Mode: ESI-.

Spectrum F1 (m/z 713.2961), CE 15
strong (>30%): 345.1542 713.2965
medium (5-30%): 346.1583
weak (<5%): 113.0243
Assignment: Tentative formulas, best first: C29H49N2O18- 0.24; C31H54O14PS- 0.17. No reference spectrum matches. RT 5.0 min.

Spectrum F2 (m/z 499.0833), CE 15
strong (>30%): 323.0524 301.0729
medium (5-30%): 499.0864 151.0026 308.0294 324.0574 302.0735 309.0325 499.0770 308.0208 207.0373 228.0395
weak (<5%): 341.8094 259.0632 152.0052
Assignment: Likely formula C22H22O12 ([M+Na-2H]-, ion C22H20NaO12-). This ion alone may not settle the call. RT 5.4 min.
Annotated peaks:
- m/z 499.0864 C22H20NaO12- (precursor)
- m/z 323.0524 C16H12NaO6-
- m/z 301.0729 C16H13O6-
- m/z 259.0632 C14H11O5-

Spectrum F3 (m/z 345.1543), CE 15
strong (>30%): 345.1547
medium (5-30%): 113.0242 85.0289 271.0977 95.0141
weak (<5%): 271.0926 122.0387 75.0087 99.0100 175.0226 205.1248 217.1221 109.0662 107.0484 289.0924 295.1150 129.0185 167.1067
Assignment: Ion formula probably C16H25O8-. RT 5.2 min.
Annotated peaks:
- m/z 345.1547 C16H25O8- (precursor)
- m/z 289.0924 C12H17O8- (loss of C4H8)
- m/z 217.1221 C14H17O2-
- m/z 205.1248 C13H17O2-
- m/z 167.1067 C10H15O2-
- m/z 129.0185 C5H5O4-
- m/z 113.0242 C5H5O3-
- m/z 109.0662 C7H9O-
- m/z 99.0100 C4H3O3-
- m/z 95.0141 C5H3O2-
- m/z 85.0289 C4H5O2-
- m/z 75.0087 C2H3O3-

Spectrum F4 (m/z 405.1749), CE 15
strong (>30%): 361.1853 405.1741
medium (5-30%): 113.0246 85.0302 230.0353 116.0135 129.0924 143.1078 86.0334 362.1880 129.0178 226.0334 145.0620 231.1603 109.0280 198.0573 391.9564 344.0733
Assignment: Ion formula probably C18H29O10-. This scan alone may not settle the call. RT 5.0 min.
Annotated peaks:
- m/z 405.1741 C18H29O10- (precursor)
- m/z 361.1853 C17H29O8- (loss of CO2)
- m/z 231.1603 C12H23O4-
- m/z 143.1078 C8H15O2-
- m/z 129.0924 C7H13O2-
- m/z 113.0246 C5H5O3-
- m/z 85.0302 C4H5O2-

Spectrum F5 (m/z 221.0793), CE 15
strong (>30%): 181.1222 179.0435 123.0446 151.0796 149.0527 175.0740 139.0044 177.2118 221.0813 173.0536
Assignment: Ion formula probably C10H14NaO4-. This ion alone may not settle the call. Much of the strong signal is not assigned to this ion. RT 5.9 min.

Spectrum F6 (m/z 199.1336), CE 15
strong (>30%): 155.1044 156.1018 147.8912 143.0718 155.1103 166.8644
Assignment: The ion is C11H19O3-. May be an in-source fragment. Much of the strong signal is not assigned to this ion. RT 5.5 min.

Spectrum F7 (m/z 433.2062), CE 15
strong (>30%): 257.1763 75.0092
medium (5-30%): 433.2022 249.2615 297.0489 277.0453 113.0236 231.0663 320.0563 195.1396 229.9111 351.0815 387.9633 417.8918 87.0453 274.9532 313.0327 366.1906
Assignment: Mass differences fit C6H8O6 to 257.1763. No confident formula. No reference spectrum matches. RT 5.0 min.

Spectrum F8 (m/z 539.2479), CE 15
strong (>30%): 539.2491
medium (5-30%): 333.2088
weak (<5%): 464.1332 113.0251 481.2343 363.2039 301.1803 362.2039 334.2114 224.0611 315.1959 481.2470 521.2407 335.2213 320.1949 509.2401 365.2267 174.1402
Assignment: Mass differences fit H2O to 521.2407, CH2O to 509.2401. No confident formula. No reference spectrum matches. RT 6.5 min.

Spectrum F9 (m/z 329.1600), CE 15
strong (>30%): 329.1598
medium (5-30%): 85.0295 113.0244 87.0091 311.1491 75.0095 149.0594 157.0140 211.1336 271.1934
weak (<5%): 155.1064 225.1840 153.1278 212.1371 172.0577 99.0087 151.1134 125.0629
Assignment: Ion formula probably C16H25O7-. RT 6.8 min.
Annotated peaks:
- m/z 329.1598 C16H25O7- (precursor)
- m/z 311.1491 C16H23O6- (loss of H2O)
- m/z 211.1336 C12H19O3-
- m/z 157.0140 C6H5O5-
- m/z 153.1278 C10H17O-
- m/z 151.1134 C10H15O-
- m/z 113.0244 C5H5O3-
- m/z 99.0087 C4H3O3-
- m/z 87.0091 C3H3O3-
- m/z 85.0295 C4H5O2-
- m/z 75.0095 C2H3O3-

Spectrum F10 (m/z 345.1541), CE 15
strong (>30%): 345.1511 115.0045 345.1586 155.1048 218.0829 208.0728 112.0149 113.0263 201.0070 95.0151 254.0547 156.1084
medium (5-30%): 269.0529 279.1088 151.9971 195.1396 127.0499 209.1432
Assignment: No confident formula. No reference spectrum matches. RT 5.5 min.

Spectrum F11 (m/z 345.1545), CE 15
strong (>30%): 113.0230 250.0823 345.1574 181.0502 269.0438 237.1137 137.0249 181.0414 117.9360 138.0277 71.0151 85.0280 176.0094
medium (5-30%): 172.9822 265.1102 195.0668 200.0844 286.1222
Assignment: Ion formula probably C16H25O8-. This scan alone may not settle the call. RT 5.4 min.

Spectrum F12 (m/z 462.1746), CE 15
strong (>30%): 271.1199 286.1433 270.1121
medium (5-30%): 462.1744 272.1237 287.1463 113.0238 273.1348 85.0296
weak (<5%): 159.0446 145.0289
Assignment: Ion formula probably C23H28NO9-. RT 6.3 min.
Annotated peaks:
- m/z 462.1744 C23H28NO9- (precursor)
- m/z 286.1433 C17H20NO3-
- m/z 273.1348 C13H21O6-
- m/z 271.1199 C13H19O6-
- m/z 270.1121 C16H16NO3-
- m/z 159.0446 C10H7O2-
- m/z 145.0289 C9H5O2-
- m/z 113.0238 C5H5O3-
- m/z 85.0296 C4H5O2-

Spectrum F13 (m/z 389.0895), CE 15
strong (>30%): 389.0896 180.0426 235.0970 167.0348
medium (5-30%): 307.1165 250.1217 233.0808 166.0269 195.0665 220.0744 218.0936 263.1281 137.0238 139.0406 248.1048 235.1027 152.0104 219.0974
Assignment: Ion formula probably C16H21O9S-. RT 5.2 min.
Candidates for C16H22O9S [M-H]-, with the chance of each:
- COc1c(O)c(C)c(CC=C(C)CCC(=O)O)c(OS(=O)(=O)O)c1OC, p=0.10
- not listed, p=0.90
Annotated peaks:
- m/z 389.0896 C16H21O9S- (precursor)
- m/z 307.1165 C16H19O6- (loss of H2O3S)
- m/z 263.1281 C15H19O4-
- m/z 235.0970 C13H15O4-
- m/z 233.0808 C13H13O4-
- m/z 195.0665 C10H11O4-
- m/z 167.0348 C8H7O4-
- m/z 139.0406 C7H7O3-
- m/z 137.0238 C7H5O3-

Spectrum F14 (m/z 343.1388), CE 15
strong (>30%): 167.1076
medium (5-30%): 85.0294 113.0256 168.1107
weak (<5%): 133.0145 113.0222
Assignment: Likely formula C16H24O8 ([M-H]-, ion C16H23O8-). This scan alone may not settle the call. RT 6.6 min.
Annotated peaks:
- m/z 167.1076 C10H15O2-
- m/z 133.0145 C4H5O5-
- m/z 113.0256 C5H5O3-
- m/z 85.0294 C4H5O2-

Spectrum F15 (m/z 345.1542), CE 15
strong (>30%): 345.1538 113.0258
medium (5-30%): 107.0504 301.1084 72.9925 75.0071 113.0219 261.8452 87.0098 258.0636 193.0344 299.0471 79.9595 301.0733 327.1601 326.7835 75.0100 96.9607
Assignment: The ion is C16H25O8-. This scan alone may not settle the call. RT 5.1 min.

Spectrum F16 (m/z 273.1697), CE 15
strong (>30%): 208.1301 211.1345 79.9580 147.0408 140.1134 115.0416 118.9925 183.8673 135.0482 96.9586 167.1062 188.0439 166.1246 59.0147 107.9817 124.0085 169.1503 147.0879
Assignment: The ion is C14H25O5-. This scan alone may not settle the call. Much of the strong signal is not assigned to this ion. RT 5.4 min.

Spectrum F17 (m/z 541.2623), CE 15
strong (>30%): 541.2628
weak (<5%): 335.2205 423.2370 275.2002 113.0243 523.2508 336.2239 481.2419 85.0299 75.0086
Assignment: Ion formula probably C27H41O11-. This scan alone may not settle the call. RT 5.9 min.
Annotated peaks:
- m/z 541.2628 C27H41O11- (precursor)
- m/z 523.2508 C27H39O10- (loss of H2O)
- m/z 481.2419 C25H37O9- (loss of C2H4O2)
- m/z 423.2370 C23H35O7-
- m/z 335.2205 C20H31O4-
- m/z 275.2002 C18H27O2-
- m/z 113.0243 C5H5O3-
- m/z 85.0299 C4H5O2-
- m/z 75.0086 C2H3O3-

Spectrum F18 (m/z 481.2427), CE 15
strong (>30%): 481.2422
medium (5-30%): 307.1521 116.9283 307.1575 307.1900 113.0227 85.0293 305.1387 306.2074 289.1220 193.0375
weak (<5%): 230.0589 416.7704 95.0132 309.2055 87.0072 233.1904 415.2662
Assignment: Ion formula probably C25H37O9-. The call may need more than this one scan. RT 6.7 min.

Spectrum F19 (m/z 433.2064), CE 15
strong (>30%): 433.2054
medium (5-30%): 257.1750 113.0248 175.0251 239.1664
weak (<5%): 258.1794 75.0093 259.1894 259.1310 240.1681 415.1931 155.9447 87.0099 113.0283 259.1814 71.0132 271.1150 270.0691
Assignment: The ion is C20H33O10-. This scan alone may not settle the call. RT 6.6 min.
Annotated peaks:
- m/z 433.2054 C20H33O10- (precursor)
- m/z 259.1894 C14H27O4-
- m/z 257.1750 C14H25O4-
- m/z 239.1664 C14H23O3-
- m/z 175.0251 C6H7O6-
- m/z 113.0248 C5H5O3-
- m/z 87.0099 C3H3O3-
- m/z 75.0093 C2H3O3-
- m/z 71.0132 C3H3O2-

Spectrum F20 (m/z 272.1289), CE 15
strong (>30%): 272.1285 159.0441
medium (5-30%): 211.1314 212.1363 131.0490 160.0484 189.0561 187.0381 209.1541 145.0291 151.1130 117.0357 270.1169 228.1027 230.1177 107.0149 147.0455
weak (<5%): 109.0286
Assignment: Ion formula probably C16H18NO3-. RT 6.8 min.
Candidates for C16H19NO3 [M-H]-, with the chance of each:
- Cc1cc(=O)oc2c(CN3CCCCC3)c(O)ccc12, p=0.09
- Cc1cc2oc(=O)cc(CN3CCCCC3)c2cc1O, p=0.07
- 4-methoxy-3-(piperidine-1-carbonyl)-2,3-dihydroinden-1-one, COc1cccc2c1C(C(=O)N1CCCCC1)CC2=O, p=0.04
- Cc1c(O)ccc2c(CN3CCCCC3)cc(=O)oc12, p=0.03
- O=C(C=CC=Cc1ccc(O)c(O)c1)N1CCCCC1, p=0.03
- not listed, p=0.74
Annotated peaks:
- m/z 272.1285 C16H18NO3- (precursor)
- m/z 230.1177 C14H16NO2- (loss of C2H2O)
- m/z 228.1027 C14H14NO2- (loss of C2H4O)
- m/z 189.0561 C11H9O3- (loss of C5H9N)
- m/z 159.0441 C10H7O2-
- m/z 151.1130 C10H15O-
- m/z 147.0455 C9H7O2-
- m/z 145.0291 C9H5O2-
- m/z 131.0490 C9H7O-
- m/z 117.0357 C8H5O-
- m/z 109.0286 C6H5O2-

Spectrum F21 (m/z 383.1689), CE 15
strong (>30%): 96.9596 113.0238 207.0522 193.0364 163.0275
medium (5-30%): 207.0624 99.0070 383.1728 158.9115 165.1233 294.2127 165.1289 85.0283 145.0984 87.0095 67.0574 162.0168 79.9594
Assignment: Ion formula probably C19H27O8-. This scan alone may not settle the call. RT 5.6 min.

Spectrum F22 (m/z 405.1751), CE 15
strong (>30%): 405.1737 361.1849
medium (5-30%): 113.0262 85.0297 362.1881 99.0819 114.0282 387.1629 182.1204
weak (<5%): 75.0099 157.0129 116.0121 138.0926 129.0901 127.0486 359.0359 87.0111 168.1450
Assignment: Ion formula probably C18H29O10-. This scan alone may not settle the call. RT 4.9 min.
Annotated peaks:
- m/z 405.1737 C18H29O10- (precursor)
- m/z 361.1849 C17H29O8- (loss of CO2)
- m/z 99.0819 C6H11O-
- m/z 85.0297 C4H5O2-
- m/z 75.0099 C2H3O3-

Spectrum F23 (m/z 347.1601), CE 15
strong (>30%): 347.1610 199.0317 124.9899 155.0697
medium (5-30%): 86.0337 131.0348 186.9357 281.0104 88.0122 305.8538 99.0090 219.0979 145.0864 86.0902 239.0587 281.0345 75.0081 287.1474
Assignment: No confident formula. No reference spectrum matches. RT 5.0 min.

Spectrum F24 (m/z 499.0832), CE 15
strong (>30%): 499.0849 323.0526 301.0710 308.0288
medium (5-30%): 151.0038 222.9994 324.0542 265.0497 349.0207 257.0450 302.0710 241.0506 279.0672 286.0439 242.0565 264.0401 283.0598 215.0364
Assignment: Likely formula C22H22O12 ([M+Na-2H]-, ion C22H20NaO12-). This ion alone may not settle the call. RT 5.1 min.
Annotated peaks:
- m/z 499.0849 C22H20NaO12- (precursor)
- m/z 323.0526 C16H12NaO6-
- m/z 279.0672 C17H11O4-
- m/z 215.0364 C12H7O4-

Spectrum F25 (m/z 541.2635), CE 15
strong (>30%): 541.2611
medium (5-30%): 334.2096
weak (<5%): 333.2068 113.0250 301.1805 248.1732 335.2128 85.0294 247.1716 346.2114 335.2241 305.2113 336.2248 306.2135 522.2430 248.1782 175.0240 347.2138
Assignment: Likely formula C25H38O9 ([M+CH3COO]-, ion C27H41O11-). This ion alone may not settle the call. RT 6.4 min.
Annotated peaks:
- m/z 541.2611 C27H41O11- (precursor)
- m/z 335.2241 C20H31O4-
- m/z 333.2068 C20H29O4-
- m/z 305.2113 C19H29O3-
- m/z 301.1805 C19H25O3-
- m/z 247.1716 C16H23O2-
- m/z 175.0240 C6H7O6-
- m/z 113.0250 C5H5O3-
- m/z 85.0294 C4H5O2-

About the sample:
Acquired on: Waters SYNAPT G2-S
